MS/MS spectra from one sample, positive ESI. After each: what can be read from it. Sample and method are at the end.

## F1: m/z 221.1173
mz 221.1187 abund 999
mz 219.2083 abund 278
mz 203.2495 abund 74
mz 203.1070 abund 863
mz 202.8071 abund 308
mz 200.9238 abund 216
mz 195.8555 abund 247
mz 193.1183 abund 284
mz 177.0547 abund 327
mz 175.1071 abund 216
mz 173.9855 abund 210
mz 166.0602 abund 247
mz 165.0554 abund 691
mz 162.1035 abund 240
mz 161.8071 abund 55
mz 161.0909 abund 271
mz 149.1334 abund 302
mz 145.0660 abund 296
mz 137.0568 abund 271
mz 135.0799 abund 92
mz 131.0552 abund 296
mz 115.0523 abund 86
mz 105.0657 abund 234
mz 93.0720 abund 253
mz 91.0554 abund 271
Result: Tentative composition C13H17O3+. Retention time: 6.1 min.

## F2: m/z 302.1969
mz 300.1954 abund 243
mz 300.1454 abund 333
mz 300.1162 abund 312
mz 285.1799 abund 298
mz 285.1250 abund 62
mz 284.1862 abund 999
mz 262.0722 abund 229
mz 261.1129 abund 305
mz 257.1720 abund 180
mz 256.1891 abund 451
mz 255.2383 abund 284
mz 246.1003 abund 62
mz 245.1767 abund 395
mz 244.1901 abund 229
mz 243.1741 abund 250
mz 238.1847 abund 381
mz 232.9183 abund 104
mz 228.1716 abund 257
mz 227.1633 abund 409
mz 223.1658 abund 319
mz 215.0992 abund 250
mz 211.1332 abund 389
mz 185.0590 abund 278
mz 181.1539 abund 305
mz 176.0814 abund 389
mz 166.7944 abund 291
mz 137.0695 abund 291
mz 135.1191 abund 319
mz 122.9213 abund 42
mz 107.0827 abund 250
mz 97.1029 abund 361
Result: Composition C15H28NO5+; not identified further. Much of the strong signal is not assigned to this ion. Retention time: 4.2 min.

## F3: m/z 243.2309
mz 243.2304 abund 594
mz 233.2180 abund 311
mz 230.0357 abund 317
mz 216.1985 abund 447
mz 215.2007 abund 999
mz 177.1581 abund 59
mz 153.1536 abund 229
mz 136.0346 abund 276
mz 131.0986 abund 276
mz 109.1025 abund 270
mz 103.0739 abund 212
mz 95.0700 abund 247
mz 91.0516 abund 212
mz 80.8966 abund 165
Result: Tentative composition C15H31O2+. Much of the strong signal is not assigned to this ion. Retention time: 8.1 min.

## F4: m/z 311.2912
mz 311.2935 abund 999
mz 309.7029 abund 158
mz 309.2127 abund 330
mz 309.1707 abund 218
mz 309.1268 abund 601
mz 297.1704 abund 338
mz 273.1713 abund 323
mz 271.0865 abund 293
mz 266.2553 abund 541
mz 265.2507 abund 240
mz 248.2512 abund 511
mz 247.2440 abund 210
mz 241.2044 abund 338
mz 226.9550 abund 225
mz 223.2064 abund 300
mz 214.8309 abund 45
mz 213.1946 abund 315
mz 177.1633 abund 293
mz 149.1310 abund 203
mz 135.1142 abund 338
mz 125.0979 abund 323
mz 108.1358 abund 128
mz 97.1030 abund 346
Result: Tentative composition C20H39O2+. This scan alone may not settle the call. Much of the strong signal is not assigned to this ion. Retention time: 9.2 min.

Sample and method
Organism: Homo sapiens
Instrument: maXis
Preparation in this study: Skin swabs extracted in 50% ethanol, analysed by LC-MS/MS on a Bruker maXis qTOF.
Sample: material: facial skin swab; time: day 7
Study: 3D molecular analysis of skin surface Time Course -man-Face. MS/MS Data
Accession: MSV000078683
